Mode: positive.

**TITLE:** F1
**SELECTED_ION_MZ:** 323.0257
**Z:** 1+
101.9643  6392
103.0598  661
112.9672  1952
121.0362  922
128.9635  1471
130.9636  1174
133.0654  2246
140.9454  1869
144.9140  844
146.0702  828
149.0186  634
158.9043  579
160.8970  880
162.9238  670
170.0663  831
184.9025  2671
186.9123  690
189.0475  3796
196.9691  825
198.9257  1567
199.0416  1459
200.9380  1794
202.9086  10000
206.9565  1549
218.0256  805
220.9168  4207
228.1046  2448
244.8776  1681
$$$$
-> Likely inorganic or metal-containing ion. Estimated probability 0.65. RT = 643 s

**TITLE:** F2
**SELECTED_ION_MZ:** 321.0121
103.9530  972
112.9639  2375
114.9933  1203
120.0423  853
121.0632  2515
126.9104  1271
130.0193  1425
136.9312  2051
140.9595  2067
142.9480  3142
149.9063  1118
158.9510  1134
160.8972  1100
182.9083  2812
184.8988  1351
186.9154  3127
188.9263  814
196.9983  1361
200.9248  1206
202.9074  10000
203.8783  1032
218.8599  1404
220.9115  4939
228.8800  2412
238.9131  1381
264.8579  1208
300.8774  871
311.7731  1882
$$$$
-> Likely inorganic or metal-containing ion. Estimated probability 0.65. RT = 323 s

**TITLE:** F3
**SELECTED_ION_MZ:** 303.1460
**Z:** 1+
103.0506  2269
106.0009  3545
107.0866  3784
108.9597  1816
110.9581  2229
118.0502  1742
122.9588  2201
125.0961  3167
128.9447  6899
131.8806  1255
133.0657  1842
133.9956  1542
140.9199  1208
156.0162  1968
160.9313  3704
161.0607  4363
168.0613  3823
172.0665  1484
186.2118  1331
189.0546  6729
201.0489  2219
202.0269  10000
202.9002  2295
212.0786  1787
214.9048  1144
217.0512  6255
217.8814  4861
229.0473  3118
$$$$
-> Low-mass fragments fit 118.0502 C4H8NO3+, 103.0506 C3H7N2O2+. No confident formula. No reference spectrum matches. RT = 821 s

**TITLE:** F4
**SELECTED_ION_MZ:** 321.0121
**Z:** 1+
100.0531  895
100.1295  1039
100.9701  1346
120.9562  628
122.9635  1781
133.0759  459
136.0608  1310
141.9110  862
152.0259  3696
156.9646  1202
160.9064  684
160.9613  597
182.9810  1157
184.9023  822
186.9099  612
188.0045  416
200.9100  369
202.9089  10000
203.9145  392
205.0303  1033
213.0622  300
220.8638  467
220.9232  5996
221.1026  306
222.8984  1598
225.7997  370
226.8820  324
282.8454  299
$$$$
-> Likely inorganic or metal-containing ion. Estimated probability 0.65. RT = 422 s

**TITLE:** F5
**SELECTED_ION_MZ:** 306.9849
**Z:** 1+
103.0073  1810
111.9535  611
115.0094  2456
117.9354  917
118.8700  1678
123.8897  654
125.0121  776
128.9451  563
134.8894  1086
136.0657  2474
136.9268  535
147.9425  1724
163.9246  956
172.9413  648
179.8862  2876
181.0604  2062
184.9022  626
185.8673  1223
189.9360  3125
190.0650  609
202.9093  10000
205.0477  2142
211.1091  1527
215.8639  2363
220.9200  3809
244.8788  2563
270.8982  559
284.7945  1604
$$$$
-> Likely inorganic or metal-containing ion. Estimated probability 0.65. RT = 366 s

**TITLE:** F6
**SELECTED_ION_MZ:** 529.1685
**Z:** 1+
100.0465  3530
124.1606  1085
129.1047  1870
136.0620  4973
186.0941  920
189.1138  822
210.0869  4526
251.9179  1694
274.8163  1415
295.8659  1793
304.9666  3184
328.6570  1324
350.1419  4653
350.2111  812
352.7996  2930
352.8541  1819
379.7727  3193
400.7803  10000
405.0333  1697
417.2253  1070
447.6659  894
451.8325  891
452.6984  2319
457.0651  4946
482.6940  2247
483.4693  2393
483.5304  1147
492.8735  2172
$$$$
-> Low-mass fragments fit 136.0620 C5H6N5+. No confident formula. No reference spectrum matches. RT = 350 s

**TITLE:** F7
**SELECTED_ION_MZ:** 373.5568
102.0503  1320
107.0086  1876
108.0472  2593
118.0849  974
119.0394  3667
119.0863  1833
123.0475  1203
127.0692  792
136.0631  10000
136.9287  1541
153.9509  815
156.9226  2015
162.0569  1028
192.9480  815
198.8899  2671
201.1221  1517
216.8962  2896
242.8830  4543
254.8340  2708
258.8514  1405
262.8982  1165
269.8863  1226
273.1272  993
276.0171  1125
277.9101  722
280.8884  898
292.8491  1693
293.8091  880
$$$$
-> Low-mass fragments fit 119.0863 C9H11+. No confident formula. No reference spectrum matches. RT = 580 s

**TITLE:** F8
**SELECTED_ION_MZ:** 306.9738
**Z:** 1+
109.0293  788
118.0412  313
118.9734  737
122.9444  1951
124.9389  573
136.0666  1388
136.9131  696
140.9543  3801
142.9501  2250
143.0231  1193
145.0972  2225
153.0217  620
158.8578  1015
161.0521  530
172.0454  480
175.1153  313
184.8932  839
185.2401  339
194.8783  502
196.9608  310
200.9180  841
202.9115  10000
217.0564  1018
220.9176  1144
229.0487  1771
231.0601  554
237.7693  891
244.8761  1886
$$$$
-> Likely inorganic or metal-containing ion. Estimated probability 0.65. RT = 454 s

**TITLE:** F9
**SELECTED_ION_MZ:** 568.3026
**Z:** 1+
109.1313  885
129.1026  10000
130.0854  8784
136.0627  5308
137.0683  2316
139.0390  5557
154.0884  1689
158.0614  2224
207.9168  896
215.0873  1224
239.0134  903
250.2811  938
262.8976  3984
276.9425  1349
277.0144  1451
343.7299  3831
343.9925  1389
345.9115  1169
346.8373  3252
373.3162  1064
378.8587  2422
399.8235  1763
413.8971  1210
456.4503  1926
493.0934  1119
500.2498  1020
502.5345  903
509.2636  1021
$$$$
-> Low-mass fragments fit 136.0627 C5H6N5+, 129.1026 C6H13N2O+. No confident formula. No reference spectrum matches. RT = 819 s

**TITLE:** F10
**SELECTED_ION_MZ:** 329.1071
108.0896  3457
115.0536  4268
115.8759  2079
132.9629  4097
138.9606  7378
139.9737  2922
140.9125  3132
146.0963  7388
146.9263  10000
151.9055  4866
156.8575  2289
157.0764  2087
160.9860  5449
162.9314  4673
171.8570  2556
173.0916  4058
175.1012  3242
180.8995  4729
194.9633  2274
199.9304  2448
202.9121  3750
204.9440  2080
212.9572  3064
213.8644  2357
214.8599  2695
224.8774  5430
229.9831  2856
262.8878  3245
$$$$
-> Low-mass fragments fit 157.0764 C10H9N2+. No confident formula. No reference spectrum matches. RT = 733 s

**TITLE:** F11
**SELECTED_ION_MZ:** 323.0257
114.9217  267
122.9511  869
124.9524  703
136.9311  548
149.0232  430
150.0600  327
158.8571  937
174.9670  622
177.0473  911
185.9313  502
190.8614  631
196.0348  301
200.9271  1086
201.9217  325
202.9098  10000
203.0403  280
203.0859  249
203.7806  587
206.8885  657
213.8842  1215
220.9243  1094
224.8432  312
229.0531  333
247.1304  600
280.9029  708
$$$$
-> Likely inorganic or metal-containing ion. Estimated probability 0.65. RT = 558 s

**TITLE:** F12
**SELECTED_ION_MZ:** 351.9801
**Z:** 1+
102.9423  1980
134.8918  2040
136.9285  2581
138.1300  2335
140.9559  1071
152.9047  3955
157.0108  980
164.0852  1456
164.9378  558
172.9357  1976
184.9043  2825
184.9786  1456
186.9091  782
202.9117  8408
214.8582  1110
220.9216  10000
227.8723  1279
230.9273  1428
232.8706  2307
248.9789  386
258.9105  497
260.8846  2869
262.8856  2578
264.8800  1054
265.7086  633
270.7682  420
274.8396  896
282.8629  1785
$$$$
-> Likely inorganic or metal-containing ion. Estimated probability 0.65. RT = 386 s

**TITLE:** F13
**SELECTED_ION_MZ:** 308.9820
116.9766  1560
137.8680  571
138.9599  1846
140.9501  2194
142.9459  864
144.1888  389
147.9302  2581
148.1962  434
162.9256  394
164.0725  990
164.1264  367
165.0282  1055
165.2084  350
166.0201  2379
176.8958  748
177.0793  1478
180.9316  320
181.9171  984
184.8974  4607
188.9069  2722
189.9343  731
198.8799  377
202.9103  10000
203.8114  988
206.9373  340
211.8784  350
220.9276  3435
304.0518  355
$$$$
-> Likely inorganic or metal-containing ion. Estimated probability 0.65. RT = 671 s

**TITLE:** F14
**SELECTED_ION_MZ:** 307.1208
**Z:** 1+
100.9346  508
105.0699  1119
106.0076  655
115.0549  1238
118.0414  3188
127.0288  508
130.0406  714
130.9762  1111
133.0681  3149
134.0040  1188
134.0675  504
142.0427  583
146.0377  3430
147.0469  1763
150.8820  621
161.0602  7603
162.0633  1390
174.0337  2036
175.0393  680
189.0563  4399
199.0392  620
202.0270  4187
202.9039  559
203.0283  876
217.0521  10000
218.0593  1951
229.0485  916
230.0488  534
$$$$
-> Low-mass fragments fit 130.0406 C7H4N3+, 115.0549 C9H7+, 105.0699 C8H9+. No confident formula. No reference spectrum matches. RT = 852 s

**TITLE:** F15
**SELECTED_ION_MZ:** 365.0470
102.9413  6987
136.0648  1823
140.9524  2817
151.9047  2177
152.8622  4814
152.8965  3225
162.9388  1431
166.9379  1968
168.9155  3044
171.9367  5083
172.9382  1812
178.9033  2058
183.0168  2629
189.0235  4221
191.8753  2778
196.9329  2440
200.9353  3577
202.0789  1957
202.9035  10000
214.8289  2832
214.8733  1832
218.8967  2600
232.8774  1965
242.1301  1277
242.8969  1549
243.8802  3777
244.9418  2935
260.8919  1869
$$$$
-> Likely inorganic or metal-containing ion. Estimated probability 0.65. RT = 430 s

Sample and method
Listed for the study as a whole: Human, Rat, Mouse, Monkey
Acquired on: 6530 QTOF/MS
Material: liver microsomes
Time: 4 h
Study: sildenafil citrate in vitro metabolism data at human, rat, mouse, monkey, dog microsome
Repository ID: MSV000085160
